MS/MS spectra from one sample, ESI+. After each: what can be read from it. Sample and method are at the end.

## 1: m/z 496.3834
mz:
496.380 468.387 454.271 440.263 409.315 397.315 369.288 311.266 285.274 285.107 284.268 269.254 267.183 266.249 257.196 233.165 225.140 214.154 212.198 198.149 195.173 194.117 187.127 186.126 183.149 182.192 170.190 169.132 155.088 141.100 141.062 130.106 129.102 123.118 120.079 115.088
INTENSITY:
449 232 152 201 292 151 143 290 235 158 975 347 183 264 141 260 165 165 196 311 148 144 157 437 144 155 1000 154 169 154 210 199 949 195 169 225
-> Likely formula C26H49N5O4 ([M+H]+, ion C26H50N5O4+). Likely class: Carboxylic acids and derivatives. A better scan would help confirm this. It comes off at 5.3 min.
Assigned peaks: 115.088: C5H11N2O+; 123.118: C9H15+; 129.102: C6H13N2O+; 170.190: C11H24N+; 182.192: C12H24N+; 183.149: C10H19N2O+; 186.126: C13H16N+; 194.117: C11H16NO2+; 198.149: C11H20NO2+; 214.154: C10H20N3O2+; 225.140: C15H17N2+; 233.165: C14H21N2O+; 257.196: C12H25N4O2+; 266.249: C17H32NO+; 284.268: C16H34N3O+; 311.266: C18H35N2O2+ loss of C8H15N3O2; 397.315: C21H41N4O3+ loss of C5H9NO; 409.315: C22H41N4O3+ loss of C4H9NO; 468.387: C25H50N5O3+ loss of CO; 496.380: C26H50N5O4+ precursor

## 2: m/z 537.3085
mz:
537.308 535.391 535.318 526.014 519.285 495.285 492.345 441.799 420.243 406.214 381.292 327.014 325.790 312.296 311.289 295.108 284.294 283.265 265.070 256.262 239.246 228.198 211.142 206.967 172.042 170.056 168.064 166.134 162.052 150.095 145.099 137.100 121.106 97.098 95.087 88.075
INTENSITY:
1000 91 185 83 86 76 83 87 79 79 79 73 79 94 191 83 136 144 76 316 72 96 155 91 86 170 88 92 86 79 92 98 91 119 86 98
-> Fragments with one fitting formula: 95.087 C7H11+, 88.075 C4H10NO+. It comes off at 9.3 min.

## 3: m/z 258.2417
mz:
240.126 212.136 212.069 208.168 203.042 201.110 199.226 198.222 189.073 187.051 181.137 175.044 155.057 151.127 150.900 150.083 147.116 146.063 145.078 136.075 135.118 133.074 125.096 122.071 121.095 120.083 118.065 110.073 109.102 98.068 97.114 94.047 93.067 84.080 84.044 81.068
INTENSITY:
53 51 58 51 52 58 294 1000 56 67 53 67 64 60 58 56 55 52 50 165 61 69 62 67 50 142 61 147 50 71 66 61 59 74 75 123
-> Best ion formula, uncertain: C15H32NO2+. It comes off at 5.5 min.
Assigned peaks: 84.044: C4H6NO+ loss of C11H26O; 84.080: C5H10N+ loss of C10H22O2; 109.102: C8H13+ loss of C7H19NO2; 125.096: C8H13O+ loss of C7H19NO; 135.118: C10H15+ loss of C5H17NO2; 198.222: C13H28N+ loss of C2H4O2

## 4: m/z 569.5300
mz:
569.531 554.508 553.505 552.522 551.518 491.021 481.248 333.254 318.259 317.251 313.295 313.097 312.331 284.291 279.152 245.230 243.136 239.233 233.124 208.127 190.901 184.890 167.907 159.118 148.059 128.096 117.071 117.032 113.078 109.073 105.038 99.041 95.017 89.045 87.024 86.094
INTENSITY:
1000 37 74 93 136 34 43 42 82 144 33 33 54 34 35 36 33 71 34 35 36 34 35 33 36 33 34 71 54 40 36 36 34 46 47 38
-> Formula candidates: C39H69O2+ (score 0.88, explains 42%). Top candidate: [M+H]+ of C39H68O2. Under C39H69O2+: peaks explained: 551.518 C39H67O+, 317.251 C21H33O2+, 159.118 C12H15+, 117.071 C9H9+, 117.032 C8H5O+. Precursor loses H2O to 551.518. It comes off at 8.6 min.

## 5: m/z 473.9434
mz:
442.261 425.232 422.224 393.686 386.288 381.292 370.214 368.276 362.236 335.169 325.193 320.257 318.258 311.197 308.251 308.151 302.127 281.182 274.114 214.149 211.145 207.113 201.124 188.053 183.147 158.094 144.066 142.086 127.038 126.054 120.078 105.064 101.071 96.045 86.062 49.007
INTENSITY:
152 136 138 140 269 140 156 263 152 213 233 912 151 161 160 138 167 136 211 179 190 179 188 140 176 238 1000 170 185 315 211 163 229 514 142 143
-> Fragments with one fitting formula: 105.064 C3H9N2O2+, 101.071 C4H9N2O+. It comes off at 5.8 min.

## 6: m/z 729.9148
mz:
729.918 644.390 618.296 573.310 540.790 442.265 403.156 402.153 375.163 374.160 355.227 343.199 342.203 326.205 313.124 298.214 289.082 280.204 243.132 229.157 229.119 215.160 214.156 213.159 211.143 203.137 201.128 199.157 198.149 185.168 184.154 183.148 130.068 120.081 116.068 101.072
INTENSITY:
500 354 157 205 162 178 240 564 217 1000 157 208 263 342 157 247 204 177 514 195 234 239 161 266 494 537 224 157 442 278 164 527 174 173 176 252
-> Fragments with one fitting formula: 101.072 C4H9N2O+. It comes off at 5.6 min.

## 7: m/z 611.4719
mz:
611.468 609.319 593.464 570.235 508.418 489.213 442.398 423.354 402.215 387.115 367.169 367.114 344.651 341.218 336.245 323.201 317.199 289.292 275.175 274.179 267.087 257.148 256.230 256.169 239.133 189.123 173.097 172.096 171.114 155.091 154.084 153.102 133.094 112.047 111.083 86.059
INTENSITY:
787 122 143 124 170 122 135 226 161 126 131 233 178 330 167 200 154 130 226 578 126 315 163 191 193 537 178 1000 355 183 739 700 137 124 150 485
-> Precursor loses H2O to 593.464. Fragments with one fitting formula: 86.059 C4H8NO+. It comes off at 6.9 min.

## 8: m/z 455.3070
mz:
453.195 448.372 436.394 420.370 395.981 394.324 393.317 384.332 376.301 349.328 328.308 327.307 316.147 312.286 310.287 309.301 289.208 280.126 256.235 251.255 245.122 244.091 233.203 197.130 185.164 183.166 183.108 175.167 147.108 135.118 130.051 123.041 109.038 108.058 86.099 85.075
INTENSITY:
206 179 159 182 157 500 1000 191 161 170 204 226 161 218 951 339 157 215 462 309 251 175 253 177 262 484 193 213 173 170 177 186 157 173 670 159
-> Fragments with one fitting formula: 135.118 C10H15+, 85.075 C4H9N2+. It comes off at 5.4 min.

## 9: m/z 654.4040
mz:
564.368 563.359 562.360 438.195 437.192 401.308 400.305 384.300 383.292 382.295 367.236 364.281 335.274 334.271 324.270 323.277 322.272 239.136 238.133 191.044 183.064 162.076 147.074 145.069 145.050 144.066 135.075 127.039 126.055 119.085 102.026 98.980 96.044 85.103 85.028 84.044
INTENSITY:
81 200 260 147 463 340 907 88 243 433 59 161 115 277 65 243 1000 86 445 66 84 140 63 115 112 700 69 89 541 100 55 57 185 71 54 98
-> Formula candidates: C35H60NO8S+ (score 0.15, explains 100%). Fragments with one fitting formula: 85.103 C6H13+. It comes off at 5.9 min.

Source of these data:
Source given for the study: environmental samples
Acquired on: maXis
Preparation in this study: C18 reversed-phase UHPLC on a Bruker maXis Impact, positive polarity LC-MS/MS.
Material: bacterial isolate
Setting: cave
Data set: Cave Bacteria Metabolic Profiling
